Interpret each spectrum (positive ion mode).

{"id": "F1", "parent_mz": 356.2764, "mz": [195.176, 213.183, 297.207, 356.273, 147.120, 211.154, 159.122, 254.206, 105.075, 173.134, 119.089, 145.107, 144.104, 107.090], "int": [100, 51, 36, 33, 25, 24, 18, 18, 17, 17, 16, 15, 15, 15], "ann": ["C13H23O+", "C13H25O2+", "C17H29O4+", "", "", "", "", "", "", "C13H17+", "", "", "", ""]}
Ion C20H38NO4+, likely [M+H]+ of C20H37NO4; structure open. Likely class: Fatty Acyls. A better scan would help confirm this. Estimated probability 0.81. Observed at 5.1 min.

{"id": "F2", "parent_mz": 599.3814, "mz": [351.303, 369.312, 217.034, 352.304, 253.195, 255.211, 370.318, 213.165, 281.224, 309.257, 367.301, 201.163, 137.138, 173.136], "int": [100, 70, 28, 24, 20, 20, 17, 16, 15, 15, 11, 10, 10, 10], "ann": ["", "C26H41O+", "C8H9O7+", "", "C19H25+", "C19H27+", "", "C16H21+", "C21H29+", "C23H33+", "", "C15H21+", "", ""]}
Ion C32H55O10+, likely [M+H]+ of C32H54O10; structure open. Likely class: Steroids and steroid derivatives. A better scan would help confirm this. Estimated probability 0.88. Observed at 5.1 min.

{"id": "F3", "parent_mz": 565.3042, "mz": [413.304, 431.311, 251.179, 395.286, 414.303, 269.194, 377.282, 432.319, 396.295, 252.187, 147.120, 159.120, 279.208, 211.158], "int": [100, 47, 39, 37, 30, 21, 20, 18, 17, 16, 13, 13, 12, 11], "ann": ["C24H45O3S+", "", "C19H23+", "C20H43O5S+", "", "C16H29OS+", "", "", "", "", "C8H19S+", "C9H19S+", "C21H27+", ""]}
Ion C27H49O10S+, likely [M+H]+ of C27H48O10S; structure open. Likely class: Steroids and steroid derivatives. Estimated probability 0.87. Observed at 3.7 min.

{"id": "F4", "parent_mz": 490.2876, "mz": [431.216, 184.076, 104.112, 146.983, 285.236, 432.220, 286.251, 487.301, 433.211, 95.092, 488.297, 185.069, 431.115, 145.109], "int": [100, 64, 49, 29, 27, 15, 13, 8, 6, 6, 5, 5, 5, 5], "ann": ["C19H37NaO7P+", "C12H10NO+", "", "", "", "", "", "", "", "", "", "", "", ""]}
Tentatively the lipid LPC 14:0 (C22H46NO7P, [M+Na]+). Estimated probability 0.66. Observed at 5.4 min.

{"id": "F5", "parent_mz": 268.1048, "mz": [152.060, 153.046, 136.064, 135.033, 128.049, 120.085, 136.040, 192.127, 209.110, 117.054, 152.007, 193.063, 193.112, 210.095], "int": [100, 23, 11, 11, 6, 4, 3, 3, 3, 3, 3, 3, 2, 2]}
The ion is C10H14N5O4+. A better scan would help confirm this. Much of the strong signal is not assigned to this ion. Observed at 0.5 min.

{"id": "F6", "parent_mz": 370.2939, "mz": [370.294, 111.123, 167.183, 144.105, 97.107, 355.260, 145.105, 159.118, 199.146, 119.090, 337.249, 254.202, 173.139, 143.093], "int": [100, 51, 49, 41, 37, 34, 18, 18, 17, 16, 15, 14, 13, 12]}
The ion is C21H40NO4+. A better scan would help confirm this. Much of the strong signal is not assigned to this ion. Observed at 5.1 min.

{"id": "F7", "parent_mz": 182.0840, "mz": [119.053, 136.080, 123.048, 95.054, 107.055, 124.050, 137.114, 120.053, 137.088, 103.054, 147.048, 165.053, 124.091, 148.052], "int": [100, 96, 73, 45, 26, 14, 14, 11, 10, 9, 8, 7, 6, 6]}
Candidate ion formulas, none certain: C6H16NO3S+ 0.51. If right, neutral C6H15NO3S, [M+H]+. If C6H16NO3S+: fragment formulas: 147.048 C6H11O2S+, 136.080 C5H14NOS+, 123.048 C4H11O2S+, 119.053 C5H11OS+. Losses from the precursor: CH2O2 to 136.080. Observed at 0.4 min.

{"id": "F8", "parent_mz": 391.2825, "mz": [355.261, 213.165, 159.119, 356.263, 133.103, 145.106, 161.136, 199.151, 261.184, 147.120, 241.198, 95.091, 245.153, 214.174], "int": [100, 36, 19, 16, 16, 14, 14, 13, 13, 13, 13, 13, 12, 11], "ann": ["C24H35O2+", "C16H21+", "", "", "C10H13+", "", "", "", "C17H25O2+", "", "", "", "C16H21O2+", ""]}
The ion is C24H39O4+. Likely class: Steroids and steroid derivatives. A better scan would help confirm this. Estimated probability 0.97. Observed at 5.0 min.
Chance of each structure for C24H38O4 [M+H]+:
- 7alpha-hydroxy-3-oxo-5beta-cholan-24-oate, CC(CCC(=O)O)C1CCC2C3C(O)CC4CC(=O)CCC4(C)C3CCC12C, p=0.07
- 12alpha-hydroxy-3-oxo-5beta-cholan-24-oate, CC(CCC(=O)O)C1CCC2C3CCC4CC(=O)CCC4(C)C3CC(O)C12C, p=0.04
- 3a,7k-chenodeoxy-cholic-acid, CC(CCC(=O)O)C1CCC2C3C(=O)CC4CC(O)CCC4(C)C3CCC12C, p=0.04
- other, p=0.85

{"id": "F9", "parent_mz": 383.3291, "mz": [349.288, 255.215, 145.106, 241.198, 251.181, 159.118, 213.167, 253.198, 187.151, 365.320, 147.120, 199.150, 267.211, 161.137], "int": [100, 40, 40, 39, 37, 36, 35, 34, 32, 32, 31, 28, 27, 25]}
Losses from the precursor: H2O to 365.320. Observed at 5.5 min.

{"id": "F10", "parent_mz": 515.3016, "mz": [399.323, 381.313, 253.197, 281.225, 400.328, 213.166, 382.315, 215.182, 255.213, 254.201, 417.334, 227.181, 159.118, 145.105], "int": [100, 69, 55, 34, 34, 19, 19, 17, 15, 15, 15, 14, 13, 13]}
The ion is C27H47O7S+. Observed at 4.7 min.

{"id": "F11", "parent_mz": 504.3400, "mz": [445.265, 104.112, 446.271, 146.987, 184.076, 459.248, 504.343, 339.289, 401.228, 460.262, 446.203, 447.275, 195.004, 176.996], "int": [100, 31, 22, 14, 12, 12, 6, 5, 3, 3, 3, 3, 3, 3], "ann": ["C21H43NaO6P+", "", "", "", "", "", "C24H52NNaO6P+ (precursor)", "", "", "", "", "", "", ""]}
Tentatively the lipid LPC O-16:0 (C24H52NO6P, [M+Na]+). A better scan would help confirm this. Estimated probability 0.54. Observed at 6.0 min.

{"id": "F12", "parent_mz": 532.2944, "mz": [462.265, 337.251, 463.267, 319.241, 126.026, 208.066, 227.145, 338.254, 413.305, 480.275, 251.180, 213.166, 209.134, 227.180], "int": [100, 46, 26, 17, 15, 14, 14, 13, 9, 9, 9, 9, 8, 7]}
Best ion formula, uncertain: C26H46NO8S+. Observed at 4.0 min.

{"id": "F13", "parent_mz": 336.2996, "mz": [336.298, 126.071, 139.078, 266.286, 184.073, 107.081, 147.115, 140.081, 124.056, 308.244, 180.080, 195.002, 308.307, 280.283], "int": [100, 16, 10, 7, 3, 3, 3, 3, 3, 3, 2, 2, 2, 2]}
Best ion formula, uncertain: C20H38N3O+. A better scan would help confirm this. Observed at 6.2 min.

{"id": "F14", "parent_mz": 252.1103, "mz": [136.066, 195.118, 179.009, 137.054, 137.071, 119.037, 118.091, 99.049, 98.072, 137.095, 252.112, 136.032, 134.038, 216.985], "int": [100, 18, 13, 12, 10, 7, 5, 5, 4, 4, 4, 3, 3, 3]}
Ion C10H14N5O3+, likely [M+H]+ of C10H13N5O3; structure open. Much of the strong signal is not assigned to this ion. Observed at 0.3 min.

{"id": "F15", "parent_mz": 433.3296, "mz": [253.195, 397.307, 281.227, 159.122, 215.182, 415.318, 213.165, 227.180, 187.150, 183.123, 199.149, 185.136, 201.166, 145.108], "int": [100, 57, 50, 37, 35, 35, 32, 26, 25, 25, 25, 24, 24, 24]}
The ion is C27H45O4+. A better scan would help confirm this. Much of the strong signal is not assigned to this ion. Observed at 4.1 min.

{"id": "F16", "parent_mz": 495.2759, "mz": [415.319, 253.194, 397.310, 281.225, 213.168, 416.322, 159.122, 215.178, 171.121, 147.121, 145.107, 255.209, 398.316, 254.199], "int": [100, 68, 65, 43, 30, 30, 23, 20, 20, 19, 19, 18, 18, 17], "ann": ["C27H43O3+", "C19H25+", "C27H41O2+", "C21H29+", "C13H25S+", "", "C9H19S+", "C16H23+", "C10H19S+", "C8H19S+", "", "C19H27+", "", ""]}
Ion C27H43O6S+, likely [M+H-2H2O]+ of C27H46O8S; structure open. Likely class: Steroids and steroid derivatives. Estimated probability 0.79. Observed at 4.2 min.
Chance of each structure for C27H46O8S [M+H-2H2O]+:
- CC(CCC1OCC1COS(=O)(=O)O)C1CCC2C3C(O)CC4CC(O)CCC4(C)C3CC(O)C12C (in silico), p=0.08
- CC(COS(=O)(=O)O)C(=O)CCC(C)C1CCC2C3C(O)CC4CC(O)CCC4(C)C3CC(O)C12C (in silico), p=0.03
- other, p=0.89

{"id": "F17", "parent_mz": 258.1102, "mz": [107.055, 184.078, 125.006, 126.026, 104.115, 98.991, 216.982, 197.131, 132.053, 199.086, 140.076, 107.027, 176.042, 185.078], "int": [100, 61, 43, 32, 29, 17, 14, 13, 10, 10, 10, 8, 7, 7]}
Best ion formula, uncertain: C8H21NO6P+. A better scan would help confirm this. Much of the strong signal is not assigned to this ion. Observed at 0.6 min.

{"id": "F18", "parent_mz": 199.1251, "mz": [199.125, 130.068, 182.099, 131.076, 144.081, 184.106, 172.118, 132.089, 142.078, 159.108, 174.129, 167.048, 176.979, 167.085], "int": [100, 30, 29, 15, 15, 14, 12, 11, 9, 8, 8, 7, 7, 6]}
Candidate ion formulas, none certain: C10H19N2S+ 0.12. Losses from the precursor: NH3 to 182.099. Observed at 3.5 min.

{"id": "F19", "parent_mz": 546.3507, "mz": [341.304, 146.985, 487.277, 184.076, 342.307, 104.113, 488.285, 415.319, 245.194, 546.350, 485.254, 487.206, 253.193, 164.993], "int": [100, 91, 66, 56, 21, 21, 18, 15, 12, 8, 8, 8, 8, 8], "ann": ["C21H41O3+", "C4H4O4P+", "C23H45NaO7P+", "C12H10NO+", "", "", "", "", "", "C26H54NNaO7P+ (precursor)", "", "", "", ""]}
Probably LPC 18:0, C26H54NO7P, as [M+Na]+. Estimated probability 0.74. Observed at 6.3 min.

{"id": "F20", "parent_mz": 368.2780, "mz": [309.207, 109.108, 207.176, 179.184, 95.090, 273.186, 144.106, 162.116, 310.199, 109.073, 107.091, 110.079, 147.121, 189.167], "int": [100, 37, 37, 31, 16, 15, 15, 14, 14, 12, 12, 11, 10, 10], "ann": ["C18H29O4+", "", "C14H23O+", "", "", "C18H25O2+", "", "", "C17H28NO4+", "", "", "", "", ""]}
Best ion formula, uncertain: C21H38NO4+. Likely class: Fatty Acyls. Estimated probability 0.80. Observed at 5.0 min.

{"id": "F21", "parent_mz": 536.3679, "mz": [184.075, 104.112, 196.077, 536.366, 125.002, 185.083, 258.114, 353.300, 341.298, 240.107, 518.346, 313.264, 184.009, 487.294], "int": [100, 16, 7, 6, 5, 5, 4, 2, 2, 2, 1, 1, 1, 1], "ann": ["", "", "C13H10NO+", "C27H55NO7P+ (precursor)", "", "", "", "", "", "", "", "", "", ""]}
Tentatively the lipid LPC 19:1 (C27H54NO7P, [M+H]+). Estimated probability 0.51. Observed at 6.3 min.

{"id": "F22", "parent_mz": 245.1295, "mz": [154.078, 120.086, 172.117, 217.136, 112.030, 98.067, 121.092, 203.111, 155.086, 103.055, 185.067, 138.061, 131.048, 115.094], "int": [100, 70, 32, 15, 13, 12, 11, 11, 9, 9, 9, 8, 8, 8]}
Ion C14H17N2O2+, likely [M+H]+ of C14H16N2O2; structure open. Observed at 3.1 min.

{"id": "F23", "parent_mz": 534.3450, "mz": [383.329, 365.320, 384.331, 401.334, 201.168, 366.320, 147.120, 463.283, 255.213, 299.239, 253.197, 281.226, 215.181, 257.221], "int": [100, 50, 42, 25, 16, 16, 15, 14, 14, 13, 11, 11, 10, 9], "ann": ["", "C24H45S+", "", "", "C12H25S+", "C23H44NS+", "C8H19S+", "C27H43O4S+", "", "C18H35OS+", "", "C21H29+", "", ""]}
Best ion formula, uncertain: C27H52NO7S+. Estimated probability 0.69. Observed at 5.5 min.

{"id": "F24", "parent_mz": 544.3363, "mz": [485.260, 104.113, 146.986, 486.268, 339.288, 544.332, 184.076, 487.268, 340.291, 441.238, 176.998, 164.995, 105.113, 361.271], "int": [100, 38, 36, 25, 24, 10, 7, 4, 4, 4, 2, 2, 2, 2], "ann": ["C23H43NaO7P+", "", "", "", "", "C26H52NNaO7P+ (precursor)", "C12H10NO+", "", "", "", "", "", "", ""]}
Ion C26H52NNaO7P+, likely [M+Na]+ of C26H52NO7P; structure open. Likely class: Glycerophospholipids. Estimated probability 0.94. Observed at 6.0 min.

{"id": "F25", "parent_mz": 518.3197, "mz": [313.272, 146.986, 184.076, 459.244, 104.113, 314.276, 518.323, 460.248, 164.995, 185.080, 239.237, 257.238, 125.005, 335.252], "int": [100, 92, 82, 41, 18, 17, 11, 7, 4, 4, 3, 3, 3, 3], "ann": ["C19H37O3+", "C4H4O4P+", "C12H10NO+", "C21H41NaO7P+", "", "", "C24H50NNaO7P+ (precursor)", "", "", "", "", "", "", ""]}
Tentatively the lipid LPC 16:0 (C24H50NO7P, [M+Na]+). Estimated probability 0.60. Observed at 5.8 min.

{"id": "F26", "parent_mz": 858.6805, "mz": [367.295, 385.309, 368.301, 386.310, 184.068, 349.290, 459.241, 443.312, 403.319, 518.325, 438.301, 443.254, 438.363, 313.264], "int": [100, 95, 38, 34, 28, 24, 22, 21, 19, 18, 10, 9, 9, 8], "ann": ["C26H39O+", "C26H41O2+", "", "", "", "C26H37+", "C26H35O7+", "C28H43O4+", "C26H43O3+", "", "", "C30H35O3+", "", ""]}
Best ion formula, uncertain: C52H92NO8+. This ion alone may not settle the call. Estimated probability 0.79. Observed at 5.8 min.

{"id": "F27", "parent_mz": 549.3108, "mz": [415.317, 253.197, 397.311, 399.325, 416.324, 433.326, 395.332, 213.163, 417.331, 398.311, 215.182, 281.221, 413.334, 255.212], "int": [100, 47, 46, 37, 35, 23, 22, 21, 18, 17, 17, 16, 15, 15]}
Ion C27H49O9S+, likely [M+H]+ of C27H48O9S; structure open. Much of the strong signal is not assigned to this ion. Observed at 5.2 min.

{"id": "F28", "parent_mz": 282.2784, "mz": [282.278, 264.268, 252.266, 265.269, 253.272, 262.255, 95.089, 138.129, 253.236, 96.083, 224.103, 135.119, 256.005, 107.083], "int": [100, 47, 44, 12, 10, 8, 6, 6, 5, 4, 4, 4, 3, 3], "ann": ["C18H36NO+ (precursor)", "C18H34N+", "C17H34N+", "", "", "", "", "C9H16N+", "", "", "", "", "", ""]}
The ion is C18H36NO+. A better scan would help confirm this. Estimated probability 0.97. Observed at 5.4 min.

{"id": "F29", "parent_mz": 564.3553, "mz": [395.329, 415.319, 413.338, 377.321, 397.312, 253.194, 396.335, 433.327, 414.344, 431.352, 416.319, 159.120, 215.183, 398.317], "int": [100, 100, 89, 47, 47, 40, 31, 29, 25, 24, 22, 18, 16, 16], "ann": ["C25H47OS+", "", "", "C25H45S+", "", "C19H25+", "", "C27H45O4+", "", "C25H51O3S+", "", "C9H19S+", "C13H27S+", ""]}
The ion is C28H54NO8S+. Likely class: Steroids and steroid derivatives. A better scan would help confirm this. Estimated probability 0.92. Observed at 5.1 min.

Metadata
Source given for the study: animalia
Acquired on: maXis
Preparation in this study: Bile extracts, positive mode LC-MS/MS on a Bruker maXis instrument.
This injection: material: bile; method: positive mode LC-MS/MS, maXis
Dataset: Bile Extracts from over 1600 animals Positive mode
Tags: Bile Acids, Animals, Bile Salts
Accession: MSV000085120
